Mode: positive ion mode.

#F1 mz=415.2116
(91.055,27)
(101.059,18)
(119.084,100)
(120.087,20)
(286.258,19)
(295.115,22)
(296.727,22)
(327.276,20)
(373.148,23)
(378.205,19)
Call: Best ion formula, uncertain: C24H31O6+. Much of the strong signal is not assigned to this ion. Eluted at 295 s.

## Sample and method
Listed for the study as a whole: Acropora, Porites
Mass spectrometer: maXis
Preparation in this study: Tissue discs extracted in 70% methanol/30% water; Bruker maXis qTOF, water-acetonitrile gradient with 0.1% formic acid, 0.5 ml/min, positive mode data-dependent MS/MS.
Extract: 70% methanol
Transect sample: D
Method: maXis qTOF positive mode
Setting: Millennium island
Material: coral or algae tissue disc
Study: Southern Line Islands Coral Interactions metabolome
